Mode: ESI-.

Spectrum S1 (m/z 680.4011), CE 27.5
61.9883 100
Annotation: Tentative composition C36H58NO11-.

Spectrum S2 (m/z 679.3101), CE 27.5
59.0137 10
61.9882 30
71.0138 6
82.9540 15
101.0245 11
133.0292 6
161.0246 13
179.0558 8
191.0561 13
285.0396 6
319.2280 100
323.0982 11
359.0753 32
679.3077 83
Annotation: Small ions: 101.0245 C4H5O3-, 71.0138 C3H3O2-, 59.0137 C2H3O2-. No formula scored well. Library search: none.

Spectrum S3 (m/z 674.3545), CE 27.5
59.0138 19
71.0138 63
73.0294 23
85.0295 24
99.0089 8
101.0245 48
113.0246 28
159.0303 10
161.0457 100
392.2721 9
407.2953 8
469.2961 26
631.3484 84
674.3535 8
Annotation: Tentative composition C36H52NO11-.
Peaks: 59.0138 C2H3O2- | 71.0138 C3H3O2- | 73.0294 C3H5O2- | 85.0295 C4H5O2- | 99.0089 C4H3O3- | 101.0245 C4H5O3- | 113.0246 C5H5O3- | 159.0303 C6H7O5- | 161.0457 C6H9O5- | 407.2953 C28H39O2- | 469.2961 C29H41O5- | 631.3484 C35H51O10- loss of HNCO | 674.3535 C36H52NO11- precursor

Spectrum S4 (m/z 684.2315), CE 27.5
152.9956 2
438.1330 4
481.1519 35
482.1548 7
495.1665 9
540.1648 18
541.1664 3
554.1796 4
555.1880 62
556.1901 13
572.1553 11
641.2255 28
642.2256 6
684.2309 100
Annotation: Mass differences fit HNCO to 641.2255, C8H13NO5 to 481.1519. No formula scored well. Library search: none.

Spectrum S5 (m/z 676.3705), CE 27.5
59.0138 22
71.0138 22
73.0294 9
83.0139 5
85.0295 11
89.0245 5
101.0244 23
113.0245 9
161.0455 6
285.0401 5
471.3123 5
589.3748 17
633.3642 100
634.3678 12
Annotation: Tentative composition C36H54NO11-.
Peaks: 59.0138 C2H3O2- | 71.0138 C3H3O2- | 73.0294 C3H5O2- | 83.0139 C4H3O2- | 85.0295 C4H5O2- | 89.0245 C3H5O3- | 101.0244 C4H5O3- | 113.0245 C5H5O3- | 161.0455 C6H9O5- | 285.0401 C15H9O6- | 471.3123 C29H43O5- | 589.3748 C34H53O8- loss of C2HNO3 | 633.3642 C35H53O10- loss of HNCO

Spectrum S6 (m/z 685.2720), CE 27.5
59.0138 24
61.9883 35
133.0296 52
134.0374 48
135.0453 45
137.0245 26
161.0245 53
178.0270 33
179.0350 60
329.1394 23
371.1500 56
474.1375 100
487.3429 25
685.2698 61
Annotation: Tentative composition C32H45O16-.
Peaks: 59.0138 C2H3O2- | 133.0296 C8H5O2- | 134.0374 C8H6O2-• | 135.0453 C8H7O2- | 137.0245 C7H5O3- | 161.0245 C9H5O3- | 178.0270 C9H6O4-• | 179.0350 C9H7O4- | 329.1394 C19H21O5- | 371.1500 C21H23O6- | 474.1375 C20H26O13-• | 685.2698 C32H45O16- precursor

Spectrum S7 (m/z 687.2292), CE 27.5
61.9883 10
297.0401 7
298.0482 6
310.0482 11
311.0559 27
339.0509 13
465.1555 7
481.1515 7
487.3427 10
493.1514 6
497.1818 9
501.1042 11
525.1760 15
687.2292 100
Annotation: Tentative composition C34H39O15-.
Peaks: 297.0401 C16H9O6- | 298.0482 C16H10O6-• | 310.0482 C17H10O6-• | 311.0559 C17H11O6- | 339.0509 C18H11O7- | 465.1555 C26H25O8- | 481.1515 C26H25O9- | 493.1514 C27H25O9- loss of C7H14O6 | 497.1818 C27H29O9- loss of C7H10O6 | 501.1042 C24H21O12- loss of C10H18O3 | 687.2292 C34H39O15- precursor

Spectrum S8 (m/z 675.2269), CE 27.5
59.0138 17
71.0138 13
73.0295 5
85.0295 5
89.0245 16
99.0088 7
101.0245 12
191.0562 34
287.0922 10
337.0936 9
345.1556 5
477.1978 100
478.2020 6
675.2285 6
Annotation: Small ions: 101.0245 C4H5O3-, 99.0088 C4H3O3-, 89.0245 C3H5O3-, 85.0295 C4H5O2-, 71.0138 C3H3O2-, 59.0138 C2H3O2-. Often a marker: 89.0245 (lactate); isomers are possible. No formula scored well. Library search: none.

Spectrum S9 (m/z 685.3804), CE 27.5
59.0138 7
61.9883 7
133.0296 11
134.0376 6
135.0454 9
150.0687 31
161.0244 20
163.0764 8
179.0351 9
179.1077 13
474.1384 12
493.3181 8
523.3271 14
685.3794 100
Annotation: Tentative composition C35H57O13-.
Peaks: 59.0138 C2H3O2- | 133.0296 C8H5O2- | 134.0376 C8H6O2-• | 135.0454 C8H7O2- | 150.0687 C9H10O2-• | 161.0244 C9H5O3- | 163.0764 C10H11O2- | 179.0351 C9H7O4- | 179.1077 C11H15O2- | 474.1384 C20H26O13-• | 493.3181 C28H45O7- loss of C7H12O6 | 523.3271 C29H47O8- loss of C6H10O5 | 685.3794 C35H57O13- precursor

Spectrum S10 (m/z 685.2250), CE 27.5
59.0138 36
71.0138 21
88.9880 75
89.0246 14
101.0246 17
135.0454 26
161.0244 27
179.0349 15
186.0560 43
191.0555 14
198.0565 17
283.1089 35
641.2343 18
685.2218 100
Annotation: Small ions: 101.0246 C4H5O3-, 89.0246 C3H5O3-, 71.0138 C3H3O2-, 59.0138 C2H3O2-. Often a marker: 89.0246 (lactate); isomers are possible. Tentative formulas, best first: C33H37N2O14-, score 0.23. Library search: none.

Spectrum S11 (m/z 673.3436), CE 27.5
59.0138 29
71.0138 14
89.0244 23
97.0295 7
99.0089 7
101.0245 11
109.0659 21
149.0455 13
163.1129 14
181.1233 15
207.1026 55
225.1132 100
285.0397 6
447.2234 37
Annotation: Tentative formulas, best first: C33H53O14-, score 0.89. Assuming C33H53O14-: fragment formulas: 447.2234 C21H35O10-, 225.1132 C12H17O4-, 207.1026 C12H15O3-, 181.1233 C11H17O2-, 163.1129 C11H15O-, 149.0455 C5H9O5-, 109.0659 C7H9O-, 101.0245 C4H5O3-, 99.0089 C4H3O3-, 97.0295 C5H5O2-, 89.0244 C3H5O3-, 71.0138 C3H3O2-, 59.0138 C2H3O2-. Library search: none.

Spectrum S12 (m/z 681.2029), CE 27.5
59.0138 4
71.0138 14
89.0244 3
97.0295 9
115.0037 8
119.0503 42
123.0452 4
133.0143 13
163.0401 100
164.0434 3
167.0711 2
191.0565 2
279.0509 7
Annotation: C31H37O17-; most likely C31H38O17 as [M-H]-. No structure assigned.
Peaks: 59.0138 C2H3O2- | 71.0138 C3H3O2- | 97.0295 C5H5O2- | 115.0037 C4H3O4- | 119.0503 C8H7O- | 133.0143 C4H5O5- | 163.0401 C9H7O3- | 279.0509 C13H11O7-

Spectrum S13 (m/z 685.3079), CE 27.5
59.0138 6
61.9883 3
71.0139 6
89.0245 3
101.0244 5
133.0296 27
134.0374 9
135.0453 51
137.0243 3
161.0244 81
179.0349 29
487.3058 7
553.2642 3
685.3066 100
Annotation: Tentative composition C33H49O15-.
Peaks: 59.0138 C2H3O2- | 71.0139 C3H3O2- | 89.0245 C3H5O3- | 101.0244 C4H5O3- | 133.0296 C8H5O2- | 134.0374 C8H6O2-• | 135.0453 C8H7O2- | 161.0244 C9H5O3- | 179.0349 C9H7O4- | 685.3066 C33H49O15- precursor

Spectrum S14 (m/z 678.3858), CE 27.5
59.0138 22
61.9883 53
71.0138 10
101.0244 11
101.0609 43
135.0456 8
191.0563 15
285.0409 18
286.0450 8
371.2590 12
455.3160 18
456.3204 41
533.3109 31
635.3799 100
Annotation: Mass differences fit HNCO to 635.3799. Small ions: 101.0609 C5H9O2-, 101.0244 C4H5O3-, 71.0138 C3H3O2-, 59.0138 C2H3O2-. No formula scored well. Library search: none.

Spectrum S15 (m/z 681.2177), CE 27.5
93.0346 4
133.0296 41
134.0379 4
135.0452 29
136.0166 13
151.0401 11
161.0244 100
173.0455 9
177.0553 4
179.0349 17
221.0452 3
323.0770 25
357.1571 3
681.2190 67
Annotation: Tentatively COc1cc(C2OCC3C(c4ccc(OC5OC(COC(=O)C=Cc6ccc(O)c(O)c6)C(O)C(O)C5O)c(OC)c4)OCC23)ccc1O or a related isomer (C35H38O14, [M-H]-). Likely class: Lignan glycosides.
Peaks: 133.0296 C8H5O2- | 135.0452 C8H7O2- | 136.0166 C7H4O3-• | 151.0401 C8H7O3- | 161.0244 C9H5O3- | 173.0455 C7H9O5- | 179.0349 C9H7O4- | 323.0770 C15H15O8- | 681.2190 C35H37O14- precursor
Candidates for C35H38O14 [M-H]-, with the chance of each: COc1cc(C2OCC3C(c4ccc(OC5OC(COC(=O)C=Cc6ccc(O)c(O)c6)C(O)C(O)C5O)c(OC)c4)OCC23)ccc1O 0.11 | other 0.89
